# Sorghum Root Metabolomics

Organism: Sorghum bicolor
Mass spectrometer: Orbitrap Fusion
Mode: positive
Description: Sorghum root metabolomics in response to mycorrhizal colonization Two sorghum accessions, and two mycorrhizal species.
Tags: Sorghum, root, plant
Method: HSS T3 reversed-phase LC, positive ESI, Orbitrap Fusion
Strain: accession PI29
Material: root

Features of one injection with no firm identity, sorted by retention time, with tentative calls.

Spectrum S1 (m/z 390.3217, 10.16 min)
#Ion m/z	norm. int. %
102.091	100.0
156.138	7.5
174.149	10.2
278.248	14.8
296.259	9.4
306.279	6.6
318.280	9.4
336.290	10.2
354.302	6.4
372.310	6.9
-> Ion C21H44NO5+, likely [M+H]+ of C21H43NO5; structure open. (p = 0.82).
Fragment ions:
  372.310: C21H42NO4+ loss of H2O
  174.149: C9H20NO2+
  156.138: C9H18NO+
  102.091: C5H12NO+

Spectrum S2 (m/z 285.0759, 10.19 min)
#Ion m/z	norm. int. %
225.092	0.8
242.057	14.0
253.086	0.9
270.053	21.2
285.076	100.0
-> The ion is C16H13O5+.

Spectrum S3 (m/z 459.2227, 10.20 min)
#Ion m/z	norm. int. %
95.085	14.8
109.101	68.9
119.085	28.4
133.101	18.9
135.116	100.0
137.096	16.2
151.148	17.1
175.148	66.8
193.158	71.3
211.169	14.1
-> [M+H]+ of C22H34O10; a weak lead is CC1=CC(=O)CC(C)(C)C1CCC(C)OC1OC(COC(=O)CC(=O)O)C(O)C(O)C1O or something close to it. Class: Fatty Acyls. (p = 0.69).
Structure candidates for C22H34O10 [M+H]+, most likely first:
  CC1=CC(=O)CC(C)(C)C1CCC(C)OC1OC(COC(=O)CC(=O)O)C(O)C(O)C1O 0.69
  not listed 0.31
Fragment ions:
  211.169: C13H23O2+
  193.158: C13H21O+
  175.148: C13H19+
  151.148: C11H19+
  137.096: C9H13O+
  135.116: C10H15+
  133.101: C10H13+
  119.085: C9H11+
  109.101: C8H13+
  95.085: C7H11+

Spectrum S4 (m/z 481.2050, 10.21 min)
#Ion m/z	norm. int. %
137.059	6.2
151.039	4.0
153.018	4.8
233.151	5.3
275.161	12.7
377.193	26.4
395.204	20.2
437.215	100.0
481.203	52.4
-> Ion C22H34NaO10+, likely [M+Na]+ of C22H34O10; structure open.

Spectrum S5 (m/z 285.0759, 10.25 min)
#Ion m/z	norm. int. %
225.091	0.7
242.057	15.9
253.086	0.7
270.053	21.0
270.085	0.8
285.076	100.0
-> The ion is C16H13O5+.

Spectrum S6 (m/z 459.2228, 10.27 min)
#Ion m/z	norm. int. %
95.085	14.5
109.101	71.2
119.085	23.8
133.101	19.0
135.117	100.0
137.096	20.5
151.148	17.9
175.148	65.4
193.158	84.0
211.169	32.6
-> [M+H]+ of C22H34O10; a weak lead is CC1=CC(=O)CC(C)(C)C1CCC(C)OC1OC(COC(=O)CC(=O)O)C(O)C(O)C1O or something close to it. Class: Fatty Acyls. (p = 0.69).
Structure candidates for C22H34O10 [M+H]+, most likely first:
  CC1=CC(=O)CC(C)(C)C1CCC(C)OC1OC(COC(=O)CC(=O)O)C(O)C(O)C1O 0.69
  not listed 0.31
Fragment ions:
  211.169: C13H23O2+
  193.158: C13H21O+
  175.148: C13H19+
  151.148: C11H19+
  137.096: C9H13O+
  135.117: C10H15+
  133.101: C10H13+
  119.085: C9H11+
  109.101: C8H13+
  95.085: C7H11+

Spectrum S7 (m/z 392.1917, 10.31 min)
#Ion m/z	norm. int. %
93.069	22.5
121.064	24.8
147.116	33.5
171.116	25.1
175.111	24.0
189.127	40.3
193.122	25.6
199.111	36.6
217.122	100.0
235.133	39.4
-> [M+NH4]+ of C17H26O9; probably CC(CC=CCC(C)C(CC(=O)O)OC(=O)CC(=O)O)C(O)CC(=O)O or a near isomer. (p = 0.73).
Structure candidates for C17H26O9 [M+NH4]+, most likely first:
  CC(CC=CCC(C)C(CC(=O)O)OC(=O)CC(=O)O)C(O)CC(=O)O 0.73
  not listed 0.27
Fragment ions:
  235.133: C14H19O3+ loss of C3H11NO6
  217.122: C14H17O2+ loss of C3H13NO7
  199.111: C14H15O+ loss of C3H15NO8
  193.122: C12H17O2+ loss of C5H13NO7
  189.127: C13H17O+
  175.111: C12H15O+
  171.116: C13H15+
  147.116: C11H15+
  121.064: C8H9O+
  93.069: C7H9+

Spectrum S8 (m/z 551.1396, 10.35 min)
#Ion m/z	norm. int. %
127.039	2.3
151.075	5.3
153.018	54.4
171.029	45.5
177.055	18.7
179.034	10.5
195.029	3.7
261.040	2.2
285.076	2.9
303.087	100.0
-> Ion C25H27O14+, likely [M+H]+ of C25H26O14; structure open. (p = 0.99).
Structure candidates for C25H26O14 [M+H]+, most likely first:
  COc1ccc(C2CC(=O)c3c(O)cc(OC4OC(COC(=O)CC(=O)O)C(O)C(O)C4O)cc3O2)cc1O (in silico) 0.19
  not listed 0.81
Fragment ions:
  179.034: C9H7O4+
  177.055: C10H9O3+
  171.029: C7H7O5+
  153.018: C7H5O4+
  151.075: C9H11O2+

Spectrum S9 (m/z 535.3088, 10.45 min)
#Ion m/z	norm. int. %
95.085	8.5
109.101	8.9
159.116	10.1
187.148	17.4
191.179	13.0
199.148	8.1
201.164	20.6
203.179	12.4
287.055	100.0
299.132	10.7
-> By mass alone: 159.116 C12H15+, 109.101 C8H13+, 95.085 C7H11+.

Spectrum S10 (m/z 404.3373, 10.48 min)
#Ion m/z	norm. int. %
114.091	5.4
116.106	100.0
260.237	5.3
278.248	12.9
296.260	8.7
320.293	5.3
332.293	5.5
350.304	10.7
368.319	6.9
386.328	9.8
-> Ion C22H46NO5+, likely [M+H]+ of C22H45NO5; structure open. (p = 0.80).
Fragment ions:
  350.304: C22H40NO2+ loss of 3 H2O
  332.293: C22H38NO+ loss of H8O4
  320.293: C21H38NO+ loss of CH8O4
  116.106: C6H14NO+
  114.091: C6H12NO+

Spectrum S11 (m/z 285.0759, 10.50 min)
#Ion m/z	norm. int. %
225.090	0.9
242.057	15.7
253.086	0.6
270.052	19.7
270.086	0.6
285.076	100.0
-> [M+H]+ of C16H12O5; a weak lead is Acacetin, COc1ccc(-c2cc(=O)c3c(O)cc(O)cc3o2)cc1 or something close to it. (p = 0.53).
Structure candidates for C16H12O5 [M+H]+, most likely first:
  Acacetin, COc1ccc(-c2cc(=O)c3c(O)cc(O)cc3o2)cc1 0.21
  Genkwanin, COc1cc(O)c2c(=O)cc(-c3ccc(O)cc3)oc2c1 0.08
  not listed 0.71
Fragment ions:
  285.076: precursor
  270.052: C15H10O5+•
  242.057: C14H10O4+•

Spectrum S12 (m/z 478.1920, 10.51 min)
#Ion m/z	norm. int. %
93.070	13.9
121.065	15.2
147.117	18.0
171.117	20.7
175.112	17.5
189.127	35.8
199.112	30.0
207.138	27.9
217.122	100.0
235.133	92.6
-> Best ion formula, uncertain: C20H32NO12+. (p = 0.73).
Fragment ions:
  235.133: C14H19O3+
  217.122: C14H17O2+
  207.138: C13H19O2+
  199.112: C14H15O+
  189.127: C13H17O+
  175.112: C12H15O+
  171.117: C13H15+
  147.117: C11H15+
  121.065: C8H9O+
  93.070: C7H9+

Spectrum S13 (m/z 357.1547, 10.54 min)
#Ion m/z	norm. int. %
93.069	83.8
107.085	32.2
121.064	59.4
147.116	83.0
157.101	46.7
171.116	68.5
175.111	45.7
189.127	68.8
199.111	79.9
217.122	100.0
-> Ion C17H25O8+, likely [M+H]+ of C17H24O8; structure open. (p = 0.81).
Fragment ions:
  217.122: C14H17O2+ loss of C3H8O6
  199.111: C14H15O+ loss of C3H10O7
  189.127: C13H17O+ loss of C4H8O7
  175.111: C12H15O+ loss of C5H10O7
  171.116: C13H15+ loss of C4H10O8
  157.101: C12H13+
  147.116: C11H15+
  121.064: C8H9O+
  107.085: C8H11+
  93.069: C7H9+

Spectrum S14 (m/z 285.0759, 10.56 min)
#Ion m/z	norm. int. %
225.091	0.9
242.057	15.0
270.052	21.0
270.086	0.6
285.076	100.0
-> [M+H]+ of C16H12O5; a weak lead is Acacetin, COc1ccc(-c2cc(=O)c3c(O)cc(O)cc3o2)cc1 or something close to it. (p = 0.53).
Structure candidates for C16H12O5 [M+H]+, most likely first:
  Acacetin, COc1ccc(-c2cc(=O)c3c(O)cc(O)cc3o2)cc1 0.21
  Genkwanin, COc1cc(O)c2c(=O)cc(-c3ccc(O)cc3)oc2c1 0.08
  not listed 0.71
Fragment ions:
  285.076: precursor
  270.052: C15H10O5+•
  242.057: C14H10O4+•

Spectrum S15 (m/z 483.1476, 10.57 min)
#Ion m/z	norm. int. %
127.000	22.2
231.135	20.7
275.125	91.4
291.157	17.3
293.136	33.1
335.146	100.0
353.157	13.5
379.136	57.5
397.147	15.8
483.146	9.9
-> Ion C20H28NaO12+, likely [M+Na]+ of C20H28O12; structure open.

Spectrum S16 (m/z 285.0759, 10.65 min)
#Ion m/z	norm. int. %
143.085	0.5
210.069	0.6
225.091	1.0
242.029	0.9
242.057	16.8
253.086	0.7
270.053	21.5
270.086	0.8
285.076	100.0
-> The ion is C16H13O5+.

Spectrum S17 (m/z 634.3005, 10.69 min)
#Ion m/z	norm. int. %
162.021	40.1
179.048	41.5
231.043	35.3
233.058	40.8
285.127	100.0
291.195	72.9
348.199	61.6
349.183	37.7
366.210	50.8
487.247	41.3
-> Ion C28H48N3O11S+, likely [M+H]+ of C28H47N3O11S; structure open. (p = 0.72).
Structure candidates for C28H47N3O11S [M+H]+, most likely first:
  CCCCCC(O)C=CC1C(SCC(NC(=O)CCC(N)C(=O)O)C(=O)NCC(=O)O)CC(O)C1CC(O)CCC(=O)O (in silico) 0.15
  not listed 0.85
Fragment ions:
  487.247: C26H37N3O4S+•
  366.210: C16H32NO8+
  291.195: C18H27O3+
  162.021: C5H8NO3S+

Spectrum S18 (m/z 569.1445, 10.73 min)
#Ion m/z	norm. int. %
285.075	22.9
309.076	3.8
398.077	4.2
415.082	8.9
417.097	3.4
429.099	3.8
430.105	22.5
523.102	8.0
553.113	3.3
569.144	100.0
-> Best ion formula, uncertain: C32H25O10+.

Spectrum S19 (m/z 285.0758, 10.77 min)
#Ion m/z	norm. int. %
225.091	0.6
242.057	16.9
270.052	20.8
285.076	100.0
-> [M+H]+ of C16H12O5; a weak lead is Acacetin, COc1ccc(-c2cc(=O)c3c(O)cc(O)cc3o2)cc1 or something close to it. (p = 0.53).
Structure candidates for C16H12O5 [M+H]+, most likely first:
  Acacetin, COc1ccc(-c2cc(=O)c3c(O)cc(O)cc3o2)cc1 0.21
  Genkwanin, COc1cc(O)c2c(=O)cc(-c3ccc(O)cc3)oc2c1 0.08
  not listed 0.71
Fragment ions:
  285.076: precursor
  270.052: C15H10O5+•
  242.057: C14H10O4+•

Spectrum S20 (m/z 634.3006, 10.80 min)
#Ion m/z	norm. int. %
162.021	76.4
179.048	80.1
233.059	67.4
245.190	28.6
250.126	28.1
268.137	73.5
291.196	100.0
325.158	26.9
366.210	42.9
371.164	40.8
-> Ion C28H48N3O11S+, likely [M+H]+ of C28H47N3O11S; structure open. (p = 0.83).
Fragment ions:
  371.164: C13H27N2O10+
  366.210: C16H32NO8+
  268.137: C14H22NO2S+
  250.126: C14H20NOS+
  245.190: C17H25O+
  162.021: C5H8NO3S+

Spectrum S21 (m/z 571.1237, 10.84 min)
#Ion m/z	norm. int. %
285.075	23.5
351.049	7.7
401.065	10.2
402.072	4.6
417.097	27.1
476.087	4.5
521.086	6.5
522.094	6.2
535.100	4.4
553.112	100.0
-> Ion C31H23O11+, likely [M+H]+ of C31H22O11; structure open. (p = 0.87).
Fragment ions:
  553.112: C31H21O10+ loss of H2O
  535.100: C31H19O9+ loss of 2 H2O
  521.086: C30H17O9+ loss of CH6O2
  401.065: C23H13O7+ loss of C8H10O4
  351.049: C19H11O7+
  285.075: C16H13O5+

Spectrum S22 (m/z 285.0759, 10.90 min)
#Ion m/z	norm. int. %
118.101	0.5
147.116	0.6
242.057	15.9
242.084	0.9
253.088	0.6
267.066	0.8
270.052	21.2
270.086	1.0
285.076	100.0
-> The ion is C16H13O5+.

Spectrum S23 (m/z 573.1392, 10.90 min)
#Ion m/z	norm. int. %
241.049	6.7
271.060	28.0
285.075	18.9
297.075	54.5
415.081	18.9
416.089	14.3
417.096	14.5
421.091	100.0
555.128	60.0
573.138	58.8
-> Best ion formula, uncertain: C31H25O11+. (p = 0.51).
Fragment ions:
  573.138: precursor
  555.128: C31H23O10+ loss of H2O
  421.091: C23H17O8+ loss of C8H8O3
  417.096: C24H17O7+ loss of C7H8O4
  416.089: C24H16O7+•
  297.075: C17H13O5+
  285.075: C16H13O5+
  271.060: C15H11O5+
  241.049: C14H9O4+

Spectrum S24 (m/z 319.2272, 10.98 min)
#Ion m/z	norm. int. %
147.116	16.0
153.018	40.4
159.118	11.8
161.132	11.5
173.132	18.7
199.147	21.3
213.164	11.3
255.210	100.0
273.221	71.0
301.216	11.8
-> Ion C20H31O3+, likely [M+H]+ of C20H30O3; structure open. (p = 0.75).
Structure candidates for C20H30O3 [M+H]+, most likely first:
  Isosteviol, CC12CCC3C(CCC4C(C)(C(=O)O)CCCC34C)(CC1=O)C2 0.12
  Steviol, C=C1CC23CCC4C(C)(C(=O)O)CCCC4(C)C2CCC1(O)C3 0.04
  not listed 0.84
Fragment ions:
  301.216: C20H29O2+ loss of H2O
  273.221: C19H29O+ loss of CH2O2
  255.210: C19H27+ loss of CH2O2 + H2O
  213.164: C16H21+ loss of C4H10O3
  199.147: C15H19+ loss of C5H12O3
  173.132: C13H17+ loss of C7H14O3
  161.132: C12H17+ loss of C8H14O3
  147.116: C11H15+ loss of C9H16O3

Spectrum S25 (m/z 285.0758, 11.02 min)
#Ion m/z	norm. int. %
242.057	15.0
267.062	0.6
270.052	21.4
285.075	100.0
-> [M+H]+ of C16H12O5; a weak lead is Acacetin, COc1ccc(-c2cc(=O)c3c(O)cc(O)cc3o2)cc1 or something close to it. (p = 0.54).
Structure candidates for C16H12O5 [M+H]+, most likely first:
  Acacetin, COc1ccc(-c2cc(=O)c3c(O)cc(O)cc3o2)cc1 0.21
  Genkwanin, COc1cc(O)c2c(=O)cc(-c3ccc(O)cc3)oc2c1 0.08
  not listed 0.71
Fragment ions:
  285.075: precursor
  270.052: C15H10O5+•
  242.057: C14H10O4+•

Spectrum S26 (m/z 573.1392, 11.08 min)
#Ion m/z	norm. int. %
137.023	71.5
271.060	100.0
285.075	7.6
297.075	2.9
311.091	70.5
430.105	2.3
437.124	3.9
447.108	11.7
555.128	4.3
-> Best ion formula, uncertain: C31H25O11+. (p = 0.77).
Fragment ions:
  311.091: C18H15O5+
  285.075: C16H13O5+
  271.060: C15H11O5+
  137.023: C7H5O3+

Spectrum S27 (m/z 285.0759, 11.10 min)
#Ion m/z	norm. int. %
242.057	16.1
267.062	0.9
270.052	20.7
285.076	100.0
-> [M+H]+ of C16H12O5; a weak lead is Acacetin, COc1ccc(-c2cc(=O)c3c(O)cc(O)cc3o2)cc1 or something close to it. (p = 0.54).
Structure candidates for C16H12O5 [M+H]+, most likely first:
  Acacetin, COc1ccc(-c2cc(=O)c3c(O)cc(O)cc3o2)cc1 0.11
  Genkwanin, COc1cc(O)c2c(=O)cc(-c3ccc(O)cc3)oc2c1 0.08
  not listed 0.81
Fragment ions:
  285.076: precursor
  270.052: C15H10O5+•
  242.057: C14H10O4+•

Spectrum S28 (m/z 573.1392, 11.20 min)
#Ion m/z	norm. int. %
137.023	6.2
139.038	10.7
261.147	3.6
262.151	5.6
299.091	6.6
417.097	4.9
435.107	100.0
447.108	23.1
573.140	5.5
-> Best ion formula, uncertain: C31H25O11+. A better scan would help confirm this. (p = 0.76).
Fragment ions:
  573.140: precursor
  435.107: C24H19O8+ loss of C7H6O3
  299.091: C17H15O5+
  139.038: C7H7O3+
  137.023: C7H5O3+

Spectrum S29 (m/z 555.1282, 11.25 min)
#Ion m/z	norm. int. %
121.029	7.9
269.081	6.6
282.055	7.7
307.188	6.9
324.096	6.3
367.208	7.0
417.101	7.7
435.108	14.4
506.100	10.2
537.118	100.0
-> The ion is C31H23O10+. A better scan would help confirm this.

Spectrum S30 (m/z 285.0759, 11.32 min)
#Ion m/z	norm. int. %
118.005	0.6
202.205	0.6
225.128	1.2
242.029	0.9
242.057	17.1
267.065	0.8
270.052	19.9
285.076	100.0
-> [M+H]+ of C16H12O5; a weak lead is Acacetin, COc1ccc(-c2cc(=O)c3c(O)cc(O)cc3o2)cc1 or something close to it. (p = 0.53).
Structure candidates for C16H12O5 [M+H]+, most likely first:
  Acacetin, COc1ccc(-c2cc(=O)c3c(O)cc(O)cc3o2)cc1 0.21
  Genkwanin, COc1cc(O)c2c(=O)cc(-c3ccc(O)cc3)oc2c1 0.08
  not listed 0.71
Fragment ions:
  285.076: precursor
  270.052: C15H10O5+•
  242.057: C14H10O4+•

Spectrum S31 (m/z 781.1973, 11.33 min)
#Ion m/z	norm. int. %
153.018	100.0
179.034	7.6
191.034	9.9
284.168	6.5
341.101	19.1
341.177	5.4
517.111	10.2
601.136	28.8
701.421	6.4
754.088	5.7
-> Best ion formula, uncertain: C38H37O18+. (p = 0.69).
Fragment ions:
  517.111: C28H21O10+
  341.101: C19H17O6+
  191.034: C10H7O4+
  179.034: C9H7O4+
  153.018: C7H5O4+

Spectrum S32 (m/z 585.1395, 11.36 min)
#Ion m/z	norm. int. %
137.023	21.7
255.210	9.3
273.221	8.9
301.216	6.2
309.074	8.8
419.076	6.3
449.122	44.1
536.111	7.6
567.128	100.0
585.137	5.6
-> Best ion formula, uncertain: C32H25O11+. (p = 0.68).
Fragment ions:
  585.137: precursor
  567.128: C32H23O10+ loss of H2O
  449.122: C25H21O8+ loss of C7H4O3
  419.076: C23H15O8+ loss of C9H10O3
  309.074: C18H13O5+
  137.023: C7H5O3+

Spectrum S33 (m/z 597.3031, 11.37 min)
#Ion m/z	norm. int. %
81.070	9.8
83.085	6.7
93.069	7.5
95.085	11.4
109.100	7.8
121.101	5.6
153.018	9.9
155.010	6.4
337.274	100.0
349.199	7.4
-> The ion is C27H50O12P+.

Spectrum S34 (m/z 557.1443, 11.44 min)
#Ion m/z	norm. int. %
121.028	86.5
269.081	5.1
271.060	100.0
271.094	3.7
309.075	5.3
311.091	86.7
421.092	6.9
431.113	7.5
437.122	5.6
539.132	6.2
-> Ion C31H25O10+, likely [M+H]+ of C31H24O10; structure open. (p = 0.76).
Fragment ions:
  539.132: C31H23O9+ loss of H2O
  437.122: C24H21O8+ loss of C7H4O2
  311.091: C18H15O5+
  309.075: C18H13O5+
  271.060: C15H11O5+
  269.081: C16H13O4+
  121.028: C7H5O2+
